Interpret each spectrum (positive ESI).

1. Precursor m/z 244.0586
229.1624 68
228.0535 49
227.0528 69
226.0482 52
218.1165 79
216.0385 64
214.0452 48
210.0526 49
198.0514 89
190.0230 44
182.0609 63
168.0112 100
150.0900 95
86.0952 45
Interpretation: Neutral losses: H2O to 226.0482. Low-mass fragments fit 86.0952 C5H12N+. Commonly read as 86.0952 (leucine or isoleucine immonium), though other structures fit. Formula: undetermined. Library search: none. Eluted at 97 s.

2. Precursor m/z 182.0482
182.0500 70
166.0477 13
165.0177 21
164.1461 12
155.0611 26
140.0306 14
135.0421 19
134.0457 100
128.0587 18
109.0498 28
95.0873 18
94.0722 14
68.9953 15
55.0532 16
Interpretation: Tentatively 6-Methylthioguanine, CSc1nc(N)nc2[nH]cnc12 (C6H7N5S, [M+H]+). Eluted at 106 s.

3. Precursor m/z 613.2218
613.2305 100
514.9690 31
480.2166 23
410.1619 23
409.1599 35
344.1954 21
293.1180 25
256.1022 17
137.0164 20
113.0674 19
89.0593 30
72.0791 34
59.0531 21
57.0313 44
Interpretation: Low-mass fragments fit 89.0593 C4H9O2+, 72.0791 C4H10N+. Commonly read as 89.0593 (polyethylene glycol unit), though other structures fit. Formula: undetermined. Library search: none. Eluted at 109 s.

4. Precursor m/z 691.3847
691.3792 100 C32H60NaO14+ precursor
602.3574 5
564.0789 10
530.3289 11
529.3317 13 C26H50NaO9+
525.6624 6
499.2162 6
390.2438 4
358.7957 3
357.1403 28 C13H25O11+
323.1544 4
259.0752 6 C18H11O2+
144.0777 7
115.0826 10
Interpretation: Best ion formula, uncertain: C32H60NaO14+. Eluted at 136 s.

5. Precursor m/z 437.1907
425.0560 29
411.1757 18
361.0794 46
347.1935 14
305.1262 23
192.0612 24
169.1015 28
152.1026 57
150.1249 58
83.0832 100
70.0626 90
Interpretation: Best ion formula, uncertain: C24H30NaO6+. Another ion of the same compound would help confirm this. Much of the strong signal is not assigned to this ion. Eluted at 129 s.

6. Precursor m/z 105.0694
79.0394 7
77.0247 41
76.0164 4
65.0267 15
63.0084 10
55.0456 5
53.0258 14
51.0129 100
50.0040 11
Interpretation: Best ion formula, uncertain: C8H9+. Much of the strong signal is not assigned to this ion. Eluted at 121 s.

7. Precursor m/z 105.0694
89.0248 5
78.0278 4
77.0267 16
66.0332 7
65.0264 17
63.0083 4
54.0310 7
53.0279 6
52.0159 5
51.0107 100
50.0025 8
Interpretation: Best ion formula, uncertain: C8H9+. Much of the strong signal is not assigned to this ion. Eluted at 120 s.

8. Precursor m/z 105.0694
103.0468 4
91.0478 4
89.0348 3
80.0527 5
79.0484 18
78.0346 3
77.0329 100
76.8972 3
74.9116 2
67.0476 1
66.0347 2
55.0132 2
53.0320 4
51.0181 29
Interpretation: Best ion formula, uncertain: C8H9+. A better scan would help confirm this. Much of the strong signal is not assigned to this ion. Eluted at 115 s.

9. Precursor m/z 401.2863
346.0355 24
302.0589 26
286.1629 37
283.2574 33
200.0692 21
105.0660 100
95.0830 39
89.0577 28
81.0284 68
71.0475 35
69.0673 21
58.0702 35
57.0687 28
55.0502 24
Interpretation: Best ion formula, uncertain: C20H42NaO6+. Another ion of the same compound would help confirm this. Much of the strong signal is not assigned to this ion. Eluted at 131 s.

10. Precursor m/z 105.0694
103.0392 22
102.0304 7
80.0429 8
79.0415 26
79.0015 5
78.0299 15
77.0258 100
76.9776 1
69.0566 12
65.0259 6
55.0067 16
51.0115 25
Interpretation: The ion is C8H9+. A better scan would help confirm this. Much of the strong signal is not assigned to this ion. Eluted at 121 s.

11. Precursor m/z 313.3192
295.0875 9
239.1703 31
172.1774 10
172.1600 9
164.0933 12
142.1565 63
86.1023 42
84.9573 27
71.0856 66 C5H11+
69.0683 28 C5H9+
69.0333 54 C4H5O+
60.0788 2
60.0440 100 C2H6NO+
57.0686 92 C4H9+
Interpretation: Likely formula C19H40N2O ([M+H]+, ion C19H41N2O+). Eluted at 137 s.

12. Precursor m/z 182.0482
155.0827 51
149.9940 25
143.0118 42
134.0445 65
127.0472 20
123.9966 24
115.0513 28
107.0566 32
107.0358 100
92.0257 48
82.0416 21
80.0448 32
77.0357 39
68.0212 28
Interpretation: Tentatively 6-Methylthioguanine, CSc1nc(N)nc2[nH]cnc12 (C6H7N5S, [M+H]+). Much of the strong signal is not assigned to this ion. Eluted at 106 s.

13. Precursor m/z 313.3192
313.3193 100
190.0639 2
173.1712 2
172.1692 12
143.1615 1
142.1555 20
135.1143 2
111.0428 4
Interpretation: The ion is C19H41N2O+. A better scan would help confirm this. Eluted at 137 s.

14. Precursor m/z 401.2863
384.0869 25
360.1613 33
179.1006 31
151.1464 25
141.0095 37
140.0673 37
105.0679 59
97.0961 53
97.0269 100
95.0833 32
85.0228 31
81.0344 80 C5H5O+
71.0873 51
69.0685 66 C5H9+
Interpretation: Best ion formula, uncertain: C20H42NaO6+. Another ion of the same compound would help confirm this. Eluted at 131 s.

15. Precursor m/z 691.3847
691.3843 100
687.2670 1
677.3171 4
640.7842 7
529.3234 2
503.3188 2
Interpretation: The ion is C32H60NaO14+. A better scan would help confirm this. Eluted at 135 s.

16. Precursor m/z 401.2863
384.2915 35
383.2788 100 C20H40NaO5+ loss of H2O
329.0307 13
137.1276 31
127.0358 19 C4H8NaO3+
123.0378 12
109.0970 17
109.0293 28 C6H5O2+
97.0249 88 C3H6NaO2+
95.0798 30
88.0473 35
83.0842 24 C6H11+
81.0671 33
71.0466 11
Interpretation: Likely formula C20H42O6 ([M+Na]+, ion C20H42NaO6+). Another ion of the same compound would help confirm this. Eluted at 131 s.

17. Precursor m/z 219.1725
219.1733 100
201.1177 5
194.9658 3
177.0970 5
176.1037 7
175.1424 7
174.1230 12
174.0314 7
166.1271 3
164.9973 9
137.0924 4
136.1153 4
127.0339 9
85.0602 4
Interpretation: The ion is C15H23O+. A better scan would help confirm this. Eluted at 108 s.

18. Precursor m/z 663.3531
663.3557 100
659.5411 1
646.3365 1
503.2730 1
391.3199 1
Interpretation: Best ion formula, uncertain: C31H52N4NaO10+. Another ion of the same compound would help confirm this. Eluted at 127 s.

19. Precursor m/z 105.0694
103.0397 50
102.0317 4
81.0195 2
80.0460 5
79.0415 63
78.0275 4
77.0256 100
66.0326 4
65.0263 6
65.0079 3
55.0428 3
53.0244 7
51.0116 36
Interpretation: The ion is C8H9+. A better scan would help confirm this. Much of the strong signal is not assigned to this ion. Eluted at 120 s.

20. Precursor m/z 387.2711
387.2680 36
370.2603 23
369.2605 100 C21H37O5+ loss of H2O
225.2181 33
207.2071 34
151.1434 34
145.0475 44 C6H9O4+
127.0372 49 C6H7O3+
111.1167 26 C8H15+
106.0718 22
105.0666 41
97.0267 44 C5H5O2+
85.0295 33 C4H5O2+
81.0701 45 C6H9+
Interpretation: Best ion formula, uncertain: C21H39O6+. A better scan would help confirm this. Eluted at 125 s.

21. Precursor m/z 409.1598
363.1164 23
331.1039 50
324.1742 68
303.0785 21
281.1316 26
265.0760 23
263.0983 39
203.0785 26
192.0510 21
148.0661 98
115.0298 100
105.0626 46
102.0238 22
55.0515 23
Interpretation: Best ion formula, uncertain: C22H26NaO6+. A better scan would help confirm this. Much of the strong signal is not assigned to this ion. Eluted at 115 s.

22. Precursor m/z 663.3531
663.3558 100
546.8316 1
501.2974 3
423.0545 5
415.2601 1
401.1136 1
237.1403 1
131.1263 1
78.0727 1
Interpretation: Best ion formula, uncertain: C31H52N4NaO10+. Another ion of the same compound would help confirm this. Eluted at 127 s.

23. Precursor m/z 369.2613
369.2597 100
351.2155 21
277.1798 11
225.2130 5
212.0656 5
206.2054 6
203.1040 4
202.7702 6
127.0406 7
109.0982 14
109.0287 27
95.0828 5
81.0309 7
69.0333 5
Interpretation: The ion is C21H37O5+. A better scan would help confirm this. Eluted at 125 s.

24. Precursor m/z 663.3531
663.3560 100 C31H52N4NaO10+ precursor
503.2995 4
502.3142 7
501.3002 29
438.1871 3
428.9837 4
410.8610 5
385.0729 2
220.0299 3 C3H10NO10+
206.1569 4
155.0149 4
140.0653 3
89.0568 6
59.0462 3
Interpretation: Best ion formula, uncertain: C31H52N4NaO10+. Another ion of the same compound would help confirm this. Eluted at 127 s.

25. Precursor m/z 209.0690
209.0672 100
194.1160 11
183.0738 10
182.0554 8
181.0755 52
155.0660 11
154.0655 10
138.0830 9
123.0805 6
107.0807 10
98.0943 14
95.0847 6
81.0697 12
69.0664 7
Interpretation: Neutral losses: CO to 181.0755. Ranked ion formulas (unconfirmed): C13H9N2O+ (28% of fragment height). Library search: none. Eluted at 106 s.

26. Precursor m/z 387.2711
109.0286 12 C6H5O2+
105.0679 25 C8H9+
99.0774 28
97.0266 20 C5H5O2+
95.0901 27
85.0978 43
81.0685 23 C6H9+
81.0336 43 C5H5O+
71.0854 50 C5H11+
69.0683 27 C5H9+
69.0311 24
57.0697 100 C4H9+
55.0156 19
53.0379 33 C4H5+
Interpretation: Best ion formula, uncertain: C21H39O6+. Another ion of the same compound would help confirm this. Eluted at 125 s.

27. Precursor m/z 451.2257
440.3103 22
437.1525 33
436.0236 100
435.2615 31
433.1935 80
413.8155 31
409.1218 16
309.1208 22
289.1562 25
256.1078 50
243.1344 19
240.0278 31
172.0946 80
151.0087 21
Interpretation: Best ion formula, uncertain: C22H36NaO8+. Another ion of the same compound would help confirm this. Eluted at 112 s.

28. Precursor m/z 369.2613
369.2610 28 C21H37O5+ precursor
193.1142 20
162.0973 24
127.0382 26 C6H7O3+
110.0336 30
109.0290 71 C6H5O2+
93.0700 20 C7H9+
85.1026 24
81.0687 52 C6H9+
81.0328 100 C5H5O+
71.0863 24 C5H11+
69.0697 27 C5H9+
69.0331 45 C4H5O+
57.0689 29 C4H9+
Interpretation: Best ion formula, uncertain: C21H37O5+. Eluted at 125 s.

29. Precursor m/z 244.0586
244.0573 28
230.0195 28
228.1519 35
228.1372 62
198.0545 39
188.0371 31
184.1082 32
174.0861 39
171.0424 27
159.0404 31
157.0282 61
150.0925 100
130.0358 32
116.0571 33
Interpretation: Best ion formula, uncertain: C13H10NO4+. A better scan would help confirm this. Much of the strong signal is not assigned to this ion. Eluted at 97 s.

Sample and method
Organism: Antarctic bacteria
Instrument: Agilent QTOF
Preparation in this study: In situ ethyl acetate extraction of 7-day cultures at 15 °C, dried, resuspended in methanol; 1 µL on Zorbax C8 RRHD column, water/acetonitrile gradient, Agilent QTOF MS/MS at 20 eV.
Medium: R2YE
Treatment: sodium nitroprusside (SNP)
Project: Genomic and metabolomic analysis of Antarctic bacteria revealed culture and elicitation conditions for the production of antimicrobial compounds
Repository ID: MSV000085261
